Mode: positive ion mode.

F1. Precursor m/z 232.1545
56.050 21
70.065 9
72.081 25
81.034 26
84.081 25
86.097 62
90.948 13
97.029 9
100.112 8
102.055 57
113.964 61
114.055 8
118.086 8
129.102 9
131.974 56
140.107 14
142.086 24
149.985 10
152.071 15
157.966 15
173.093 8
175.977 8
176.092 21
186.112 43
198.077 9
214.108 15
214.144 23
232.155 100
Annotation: Best ion formula, uncertain: C11H22NO4+. Estimated probability 0.80. Retention 26 s.
Peak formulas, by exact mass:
m/z 232.155 C11H22NO4+ precursor
m/z 214.144 C11H20NO3+
m/z 186.112 C9H16NO3+
m/z 176.092 C7H14NO4+
m/z 152.071 C8H10NO2+
m/z 142.086 C7H12NO2+
m/z 140.107 C8H14NO+
m/z 118.086 C5H12NO2+
m/z 114.055 C5H8NO2+
m/z 102.055 C4H8NO2+
m/z 100.112 C6H14N+
m/z 97.029 C5H5O2+
m/z 86.097 C5H12N+
m/z 84.081 C5H10N+
m/z 81.034 C5H5O+
m/z 72.081 C4H10N+
m/z 70.065 C4H8N+
m/z 56.050 C3H6N+

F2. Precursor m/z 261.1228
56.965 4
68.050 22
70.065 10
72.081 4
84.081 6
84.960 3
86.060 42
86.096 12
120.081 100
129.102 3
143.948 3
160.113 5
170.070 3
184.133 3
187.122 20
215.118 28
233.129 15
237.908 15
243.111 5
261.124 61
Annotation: Likely cyclo(-L-Phe-D-6-Hyp), O=C1C(Cc2ccccc2)N=C(O)C2(O)CCCN12 or a close isomer (C14H16N2O3, [M+H]+). Class: Carboxylic acids and derivatives. Estimated probability 0.72. Retention 128 s.
Peak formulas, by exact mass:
m/z 261.124 C14H17N2O3+ precursor
m/z 233.129 C13H17N2O2+
m/z 215.118 C13H15N2O+
m/z 160.113 C11H14N+
m/z 120.081 C8H10N+
m/z 86.096 C5H12N+
m/z 86.060 C4H8NO+
m/z 84.081 C5H10N+
m/z 70.065 C4H8N+
m/z 68.050 C4H6N+
Structure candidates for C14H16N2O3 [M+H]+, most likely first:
cyclo(Phe-4-Hyp), O=C1C(Cc2ccccc2)N=C(O)C2CC(O)CN12: 0.30
cyclo(-L-Phe-D-6-Hyp), O=C1C(Cc2ccccc2)N=C(O)C2(O)CCCN12: 0.22
O=C1NC(Cc2ccccc2)C(=O)N2CCC(O)C12: 0.08
3S-hydroxylcyclo(S-Pro-S-Phe), O=C1NC(Cc2ccccc2)C(=O)N2C(O)CCC12: 0.06
none of these: 0.34

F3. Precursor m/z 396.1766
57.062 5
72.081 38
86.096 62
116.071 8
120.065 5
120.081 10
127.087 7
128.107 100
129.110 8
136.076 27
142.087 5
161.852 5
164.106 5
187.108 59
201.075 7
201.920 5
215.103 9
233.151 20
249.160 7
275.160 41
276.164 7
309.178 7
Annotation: Formula candidates: C18H26N3O7+, score 0.55. Top candidate: [M+H]+ of C18H25N3O7. If C18H26N3O7+: main product ions: 275.160 C12H23N2O5+, 249.160 C14H21N2O2+, 233.151 C10H21N2O4+, 215.103 C9H15N2O4+, 201.075 C9H13O5+, 187.108 C8H15N2O3+, 164.106 C10H14NO+, 142.087 C7H12NO2+, 136.076 C8H10NO+, 128.107 C7H14NO+, 127.087 C6H11N2O+, 120.081 C8H10N+, 120.065 C4H10NO3+, 116.071 C5H10NO2+, 86.096 C5H12N+, 72.081 C4H10N+. Retention 62 s.

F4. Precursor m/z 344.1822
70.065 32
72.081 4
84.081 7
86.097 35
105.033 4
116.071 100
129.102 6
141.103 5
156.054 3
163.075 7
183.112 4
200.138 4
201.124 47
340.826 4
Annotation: Tentatively Asp-Ile-Pro, CCC(C)C(NC(=O)C(N)CC(=O)O)C(=O)N1CCCC1C(=O)O or a related isomer (C15H25N3O6, [M+H]+). Class: Carboxylic acids and derivatives. Estimated probability 0.57. Retention 96 s.
Peak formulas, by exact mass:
m/z 201.124 C9H17N2O3+
m/z 163.075 C10H11O2+
m/z 141.103 C7H13N2O+
m/z 129.102 C6H13N2O+
m/z 116.071 C5H10NO2+
m/z 105.033 C7H5O+
m/z 86.097 C5H12N+
m/z 84.081 C5H10N+
m/z 72.081 C4H10N+
m/z 70.065 C4H8N+
Structure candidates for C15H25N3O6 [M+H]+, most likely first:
Asp-Ile-Pro, CCC(C)C(NC(=O)C(N)CC(=O)O)C(=O)N1CCCC1C(=O)O: 0.57
Asp-Leu-Pro, CC(C)CC(NC(=O)C(N)CC(=O)O)C(=O)N1CCCC1C(=O)O: 0.05
none of these: 0.38

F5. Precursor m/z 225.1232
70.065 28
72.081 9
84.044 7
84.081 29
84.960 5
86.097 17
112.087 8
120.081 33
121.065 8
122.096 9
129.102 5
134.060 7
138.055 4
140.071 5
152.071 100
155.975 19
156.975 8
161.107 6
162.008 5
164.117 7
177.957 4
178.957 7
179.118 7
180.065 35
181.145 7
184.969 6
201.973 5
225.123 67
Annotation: C11H17N2O3+; most likely C11H16N2O3 as [M+H]+. No structure assigned. Estimated probability 0.82. Retention 38 s.
Peak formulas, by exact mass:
m/z 225.123 C11H17N2O3+ precursor
m/z 180.065 C9H10NO3+
m/z 179.118 C10H15N2O+
m/z 161.107 C10H13N2+
m/z 152.071 C8H10NO2+
m/z 140.071 C7H10NO2+
m/z 138.055 C7H8NO2+
m/z 134.060 C8H8NO+
m/z 129.102 C6H13N2O+
m/z 122.096 C8H12N+
m/z 121.065 C8H9O+
m/z 120.081 C8H10N+
m/z 86.097 C5H12N+
m/z 84.081 C5H10N+
m/z 84.044 C4H6NO+
m/z 72.081 C4H10N+
m/z 70.065 C4H8N+

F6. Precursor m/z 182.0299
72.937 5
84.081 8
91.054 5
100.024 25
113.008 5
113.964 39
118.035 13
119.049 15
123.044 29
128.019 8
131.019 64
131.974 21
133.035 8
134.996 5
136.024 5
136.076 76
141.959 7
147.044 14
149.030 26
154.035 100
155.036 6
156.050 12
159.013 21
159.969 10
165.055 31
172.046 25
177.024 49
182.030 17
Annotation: Precursor loses CO to 154.035. Retention 19 s.

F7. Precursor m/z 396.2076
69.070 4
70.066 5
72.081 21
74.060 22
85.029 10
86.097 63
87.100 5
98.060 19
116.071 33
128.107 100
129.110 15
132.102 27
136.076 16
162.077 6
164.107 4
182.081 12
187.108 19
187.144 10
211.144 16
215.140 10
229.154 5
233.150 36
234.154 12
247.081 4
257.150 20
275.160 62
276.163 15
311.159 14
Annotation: By mass alone: 136.076 C8H10NO+, 132.102 C6H14NO2+, 128.107 C7H14NO+, 116.071 C5H10NO2+, 98.060 C5H8NO+, 86.097 C5H12N+, 85.029 C4H5O2+, 74.060 C3H8NO+, 72.081 C4H10N+. Often a marker: 136.076 (tyrosine immonium), 86.097 (leucine or isoleucine immonium); isomers are possible. Retention 65 s.

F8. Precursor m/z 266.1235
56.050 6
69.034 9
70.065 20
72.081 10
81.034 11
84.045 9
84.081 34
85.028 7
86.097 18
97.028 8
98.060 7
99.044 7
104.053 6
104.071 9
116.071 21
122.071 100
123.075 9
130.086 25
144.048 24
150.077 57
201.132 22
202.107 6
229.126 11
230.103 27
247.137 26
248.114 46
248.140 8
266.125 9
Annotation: Precursor loses H2O to 248.114, 2 H2O to 230.103. By mass alone: 150.077 C6H8N5+, 130.086 C6H12NO2+, 122.071 C6H8N3+, 116.071 C5H10NO2+, 104.071 C4H10NO2+, 99.044 C5H7O2+, 98.060 C5H8NO+, 86.097 C5H12N+, 85.028 C4H5O2+, 84.081 C5H10N+, 84.045 C4H6NO+, 72.081 C4H10N+, 70.065 C4H8N+, 69.034 C4H5O+, 56.050 C3H6N+. Often a marker: 86.097 (leucine or isoleucine immonium), 84.081 (lysine or pipecolate immonium), 70.065 (proline immonium); isomers are possible. Retention 20 s.

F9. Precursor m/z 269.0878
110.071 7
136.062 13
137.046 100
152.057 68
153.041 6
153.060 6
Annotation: [M+H]+ of C10H12N4O5, probably Inosine, O=c1nc[nH]c2c1ncn2C1OC(CO)C(O)C1O. Class: Purine nucleosides. Estimated probability 0.85. Retention 23 s.
Peak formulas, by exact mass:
m/z 153.041 C5H5N4O2+
m/z 137.046 C5H5N4O+ from *n1cnc2c(=O)nc[nH]c21
m/z 110.071 C5H8N3+
Structure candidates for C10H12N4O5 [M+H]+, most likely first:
Inosine, O=c1nc[nH]c2c1ncn2C1OC(CO)C(O)C1O: 0.85
none of these: 0.15

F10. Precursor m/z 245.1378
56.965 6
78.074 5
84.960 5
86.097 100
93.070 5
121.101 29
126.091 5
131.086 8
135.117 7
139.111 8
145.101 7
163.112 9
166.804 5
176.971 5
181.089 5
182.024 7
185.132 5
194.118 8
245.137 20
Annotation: By mass alone: 135.117 C10H15+, 131.086 C10H11+, 121.101 C9H13+, 86.097 C5H12N+. Often a marker: 86.097 (leucine or isoleucine immonium); isomers are possible. Retention 199 s.

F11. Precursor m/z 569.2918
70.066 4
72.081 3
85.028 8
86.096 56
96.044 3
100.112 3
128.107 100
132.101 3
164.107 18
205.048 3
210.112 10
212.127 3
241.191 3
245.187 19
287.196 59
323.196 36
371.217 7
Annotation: Precursor loses C12H20O10 to 245.187. By mass alone: 164.107 C10H14NO+, 128.107 C7H14NO+, 86.096 C5H12N+, 85.028 C4H5O2+. Often a marker: 86.096 (leucine or isoleucine immonium); isomers are possible. Retention 183 s.

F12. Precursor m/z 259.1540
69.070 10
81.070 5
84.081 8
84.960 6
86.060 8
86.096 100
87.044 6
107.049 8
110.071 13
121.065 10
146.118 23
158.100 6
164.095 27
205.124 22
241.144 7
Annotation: Precursor loses 3 H2O to 205.124. By mass alone: 110.071 C5H8N3+, 87.044 C4H7O2+, 86.096 C5H12N+, 86.060 C4H8NO+, 84.081 C5H10N+, 81.070 C6H9+, 69.070 C5H9+. Often a marker: 86.096 (leucine or isoleucine immonium); isomers are possible. Retention 178 s.

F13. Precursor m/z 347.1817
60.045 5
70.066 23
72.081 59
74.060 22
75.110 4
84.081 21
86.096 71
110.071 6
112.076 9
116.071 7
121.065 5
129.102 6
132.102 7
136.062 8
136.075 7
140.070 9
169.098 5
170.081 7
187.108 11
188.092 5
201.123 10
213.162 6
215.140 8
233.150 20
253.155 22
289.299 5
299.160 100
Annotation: Precursor loses C6H10O4 to 201.123. By mass alone: 170.081 C8H12NO3+, 129.102 C6H13N2O+, 121.065 C8H9O+, 116.071 C5H10NO2+, 112.076 C6H10NO+, 110.071 C5H8N3+, 86.096 C5H12N+, 84.081 C5H10N+, 74.060 C3H8NO+, 72.081 C4H10N+, 70.066 C4H8N+. Often a marker: 86.096 (leucine or isoleucine immonium), 84.081 (lysine or pipecolate immonium), 70.066 (proline immonium); isomers are possible. Formula candidates: C15H27N2O7+, score 0.38. Retention 129 s.

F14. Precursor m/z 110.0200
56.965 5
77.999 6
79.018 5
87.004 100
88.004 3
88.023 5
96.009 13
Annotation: Likely magnesium adduct ion: MgC2H4N3O+. Estimated probability 0.92. Retention 34 s.

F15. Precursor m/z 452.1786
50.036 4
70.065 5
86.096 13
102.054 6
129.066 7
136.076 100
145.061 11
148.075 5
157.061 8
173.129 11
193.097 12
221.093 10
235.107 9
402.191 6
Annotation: By mass alone: 173.129 C8H17N2O2+, 157.061 C6H9N2O3+, 145.061 C5H9N2O3+, 136.076 C8H10NO+, 129.066 C5H9N2O2+, 102.054 C4H8NO2+, 86.096 C5H12N+. Often a marker: 136.076 (tyrosine immonium); isomers are possible. Formula candidates: C17H31N3O9P+, score 0.14. Retention 46 s.

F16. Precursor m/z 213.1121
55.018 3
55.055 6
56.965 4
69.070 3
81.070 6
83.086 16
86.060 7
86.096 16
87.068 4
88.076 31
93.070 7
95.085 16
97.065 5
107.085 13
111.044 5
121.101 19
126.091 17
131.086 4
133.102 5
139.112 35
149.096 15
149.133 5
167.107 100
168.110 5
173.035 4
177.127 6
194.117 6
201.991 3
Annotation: Precursor loses CH2O2 to 167.107, CH2O2 + H2O to 149.096, C2H2O3 to 139.112. By mass alone: 149.096 C10H13O+, 139.112 C9H15O+, 121.101 C9H13+, 107.085 C8H11+, 95.085 C7H11+, 93.070 C7H9+, 88.076 C4H10NO+, 83.086 C6H11+, 81.070 C6H9+, 55.055 C4H7+. Retention 182 s.

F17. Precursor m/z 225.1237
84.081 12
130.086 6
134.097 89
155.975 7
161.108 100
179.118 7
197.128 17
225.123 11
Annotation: Tentatively 2-amino-6-(2-formylpyrrol-1-yl)hexanoic acid, NC(CCCCn1cccc1C=O)C(=O)O (C11H16N2O3, [M+H]+). Class: Carboxylic acids and derivatives. Estimated probability 0.53. Retention 68 s.
Peak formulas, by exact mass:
m/z 225.123 C11H17N2O3+ precursor
m/z 197.128 C10H17N2O2+
m/z 179.118 C10H15N2O+
m/z 161.108 C10H13N2+
m/z 134.097 C9H12N+
m/z 130.086 C6H12NO2+
m/z 84.081 C5H10N+
Structure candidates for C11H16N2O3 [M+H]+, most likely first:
2-amino-6-(2-formylpyrrol-1-yl)hexanoic acid, NC(CCCCn1cccc1C=O)C(=O)O: 0.53
none of these: 0.47

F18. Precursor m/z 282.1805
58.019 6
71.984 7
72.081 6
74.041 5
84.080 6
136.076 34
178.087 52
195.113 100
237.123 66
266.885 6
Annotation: Best ion formula, uncertain: C14H24N3O3+. This ion alone may not settle the call. Estimated probability 0.74. Retention 95 s.
Peak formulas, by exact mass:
m/z 237.123 C12H17N2O3+
m/z 195.113 C10H15N2O2+
m/z 178.087 C10H12NO2+
m/z 136.076 C8H10NO+
m/z 84.080 C5H10N+
m/z 72.081 C4H10N+

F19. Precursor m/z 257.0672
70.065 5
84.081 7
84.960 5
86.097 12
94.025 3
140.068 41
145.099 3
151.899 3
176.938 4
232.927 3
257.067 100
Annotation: By mass alone: 86.097 C5H12N+, 84.081 C5H10N+, 70.065 C4H8N+. Often a marker: 86.097 (leucine or isoleucine immonium), 84.081 (lysine or pipecolate immonium); isomers are possible. Retention 130 s.

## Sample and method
Organism: Rattus norvegicus
Acquired on: maXis
Sample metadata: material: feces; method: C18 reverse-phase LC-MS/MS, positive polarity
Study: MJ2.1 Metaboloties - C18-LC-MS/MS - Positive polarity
Tags: MJ2.1 metabolites
